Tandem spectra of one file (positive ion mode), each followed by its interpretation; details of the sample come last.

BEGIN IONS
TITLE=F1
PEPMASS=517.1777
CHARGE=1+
130.0500 100 C5H8NO3+
271.0267 78
168.0656 73 C8H10NO3+
259.0918 71
213.0865 69 C9H13N2O4+
86.0970 64 C5H12N+
70.0657 62 C4H8N+
102.0556 62 C4H8NO2+
241.0824 59 C10H13N2O5+
84.0813 56 C5H10N+
129.1021 51 C6H13N2O+
147.0764 51 C5H11N2O3+
196.0606 41 C9H10NO4+
116.0708 39 C5H10NO2+
END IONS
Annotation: Tentative composition C20H29N4O12+. Confidence 0.58. Retention time: 73 s.

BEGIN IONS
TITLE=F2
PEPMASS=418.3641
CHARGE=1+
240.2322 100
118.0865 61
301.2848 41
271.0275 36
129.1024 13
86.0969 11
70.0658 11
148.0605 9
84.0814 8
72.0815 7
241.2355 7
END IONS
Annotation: Small ions: 129.1024 C6H13N2O+, 118.0865 C5H12NO2+, 86.0969 C5H12N+, 84.0814 C5H10N+, 72.0815 C4H10N+, 70.0658 C4H8N+. Tentative formulas, best first: C22H48N3O4+ (score 0.21, explains 77%). Retention time: 74 s.

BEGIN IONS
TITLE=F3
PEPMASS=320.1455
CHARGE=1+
128.0708 100 C6H10NO2+
191.1027 76 C7H15N2O4+
219.9712 43
118.0865 42 C5H12NO2+
173.0923 39 C7H13N2O3+
70.0659 33 C4H8N+
84.0814 20 C5H10N+
116.0708 18 C5H10NO2+
320.1437 17 C12H22N3O7+ precursor
205.1176 16
174.0757 15 C7H12NO4+
127.0326 15
130.0502 14 C5H8NO3+
129.1019 14 C6H13N2O+
END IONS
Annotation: Tentatively gamma-glutamyl-meso-diaminopimelic acid, NC(CCCC(NC(=O)CCC(N)C(=O)O)C(=O)O)C(=O)O (C12H21N3O7, [M+H]+). Confidence 0.59. Retention time: 72 s.
Possible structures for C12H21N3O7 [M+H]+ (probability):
  gamma-glutamyl-meso-diaminopimelic acid, NC(CCCC(NC(=O)CCC(N)C(=O)O)C(=O)O)C(=O)O: 0.59
  NC(CCCC(N)C(=O)OC(=O)C(N)CCC(=O)O)C(=O)O: 0.04
  something else: 0.37

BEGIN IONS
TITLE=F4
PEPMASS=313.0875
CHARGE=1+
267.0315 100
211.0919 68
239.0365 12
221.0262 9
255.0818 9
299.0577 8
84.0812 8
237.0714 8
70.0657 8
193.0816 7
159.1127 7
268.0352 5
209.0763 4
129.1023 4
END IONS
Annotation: Small ions: 84.0812 C5H10N+, 70.0657 C4H8N+. Retention time: 73 s.

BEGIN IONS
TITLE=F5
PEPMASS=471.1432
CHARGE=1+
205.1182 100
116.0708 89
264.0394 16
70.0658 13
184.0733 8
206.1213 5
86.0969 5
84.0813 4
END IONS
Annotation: Small ions: 116.0708 C5H10NO2+, 86.0969 C5H12N+, 70.0658 C4H8N+. Tentative formulas, best first: C20H27N2O9S+ (score 0.27, explains 89%). Retention time: 74 s.

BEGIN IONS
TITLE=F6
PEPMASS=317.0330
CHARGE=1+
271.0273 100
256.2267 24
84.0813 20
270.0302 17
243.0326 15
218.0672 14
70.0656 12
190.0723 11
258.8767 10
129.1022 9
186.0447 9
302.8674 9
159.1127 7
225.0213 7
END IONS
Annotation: Mass differences fit CH2O2 to 271.0273, C2H2O3 to 243.0326. Small ions: 84.0813 C5H10N+, 70.0656 C4H8N+. Retention time: 74 s.

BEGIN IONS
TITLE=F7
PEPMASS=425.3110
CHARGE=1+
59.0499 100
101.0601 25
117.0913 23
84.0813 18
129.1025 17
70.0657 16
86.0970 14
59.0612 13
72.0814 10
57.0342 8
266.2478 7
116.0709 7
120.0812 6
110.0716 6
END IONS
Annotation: Small ions: 129.1025 C6H13N2O+, 120.0812 C8H10N+, 117.0913 C6H13O2+, 116.0709 C5H10NO2+, 110.0716 C5H8N3+, 101.0601 C5H9O2+, 86.0970 C5H12N+, 84.0813 C5H10N+, 72.0814 C4H10N+, 70.0657 C4H8N+, 57.0342 C3H5O+. Retention time: 74 s.

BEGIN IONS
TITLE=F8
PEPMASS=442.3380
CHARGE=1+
59.0499 100 C3H7O+
340.9610 33
117.0913 33 C6H13O2+
175.1191 28
70.0657 22
127.0325 19
129.1024 18
205.1177 18
84.0814 18
86.0969 17
116.0707 14
110.0717 14
252.9445 13
257.1244 10 C9H21O8+
END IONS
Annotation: Tentative composition C21H48NO8+. A better scan would help confirm this. Confidence 0.88. Retention time: 71 s.

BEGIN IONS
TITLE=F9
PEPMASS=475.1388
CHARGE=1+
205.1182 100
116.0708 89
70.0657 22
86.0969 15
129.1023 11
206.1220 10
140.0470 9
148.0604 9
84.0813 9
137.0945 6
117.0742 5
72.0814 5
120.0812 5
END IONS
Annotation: Small ions: 129.1023 C6H13N2O+, 116.0708 C5H10NO2+, 86.0969 C5H12N+, 84.0813 C5H10N+, 72.0814 C4H10N+, 70.0657 C4H8N+. Retention time: 74 s.

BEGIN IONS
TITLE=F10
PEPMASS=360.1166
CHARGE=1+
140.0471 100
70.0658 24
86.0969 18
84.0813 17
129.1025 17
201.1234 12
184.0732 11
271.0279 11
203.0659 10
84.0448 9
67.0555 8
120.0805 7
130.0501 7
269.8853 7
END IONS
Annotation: Small ions: 130.0501 C5H8NO3+, 129.1025 C6H13N2O+, 120.0805 C8H10N+, 86.0969 C5H12N+, 84.0813 C5H10N+, 84.0448 C4H6NO+, 70.0658 C4H8N+. Tentative formulas, best first: C15H19N3NaO6+ (score 0.12, explains 72%). Retention time: 72 s.

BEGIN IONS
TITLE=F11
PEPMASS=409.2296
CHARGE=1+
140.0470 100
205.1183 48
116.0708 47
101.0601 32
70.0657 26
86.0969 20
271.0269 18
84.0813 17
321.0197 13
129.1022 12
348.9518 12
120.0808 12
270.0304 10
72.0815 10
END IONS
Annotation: Small ions: 129.1022 C6H13N2O+, 120.0808 C8H10N+, 116.0708 C5H10NO2+, 101.0601 C5H9O2+, 86.0969 C5H12N+, 84.0813 C5H10N+, 72.0815 C4H10N+, 70.0657 C4H8N+. Retention time: 72 s.

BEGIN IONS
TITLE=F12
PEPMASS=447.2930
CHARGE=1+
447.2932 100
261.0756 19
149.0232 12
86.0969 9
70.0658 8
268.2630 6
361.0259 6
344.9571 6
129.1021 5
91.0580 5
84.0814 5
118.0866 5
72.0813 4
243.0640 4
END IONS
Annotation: Small ions: 149.0232 C8H5O3+, 129.1021 C6H13N2O+, 118.0866 C5H12NO2+, 86.0969 C5H12N+, 84.0814 C5H10N+, 72.0813 C4H10N+, 70.0658 C4H8N+. Retention time: 73 s.

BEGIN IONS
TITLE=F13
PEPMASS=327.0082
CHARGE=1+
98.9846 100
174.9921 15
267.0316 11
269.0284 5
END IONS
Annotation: Tentative composition C9H19Cl3O4P+. Retention time: 74 s.

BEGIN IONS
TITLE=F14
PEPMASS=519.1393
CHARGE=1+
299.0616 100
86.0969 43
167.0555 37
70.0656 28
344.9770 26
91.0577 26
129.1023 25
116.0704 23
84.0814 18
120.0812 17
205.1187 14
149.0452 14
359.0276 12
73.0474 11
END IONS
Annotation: Likely siloxane background ion. Confidence 0.95. Retention time: 74 s.

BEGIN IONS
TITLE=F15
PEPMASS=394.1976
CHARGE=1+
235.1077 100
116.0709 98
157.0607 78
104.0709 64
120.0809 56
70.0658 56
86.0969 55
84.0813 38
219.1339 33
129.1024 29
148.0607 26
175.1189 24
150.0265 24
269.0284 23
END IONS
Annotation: Small ions: 157.0607 C6H9N2O3+, 148.0607 C5H10NO4+, 129.1024 C6H13N2O+, 120.0809 C8H10N+, 116.0709 C5H10NO2+, 104.0709 C4H10NO2+, 86.0969 C5H12N+, 84.0813 C5H10N+, 70.0658 C4H8N+. Tentative formulas, best first: C19H28N3O6+ (score 0.11, explains 78%). Retention time: 73 s.

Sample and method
Source: Bathymodiolus brooksi
Instrument: Q Exactive
Preparation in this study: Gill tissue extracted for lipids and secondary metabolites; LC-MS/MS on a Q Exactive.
Material: gill tissue
Study: Bathymodiolus comp
Tags: metabolomics
MassIVE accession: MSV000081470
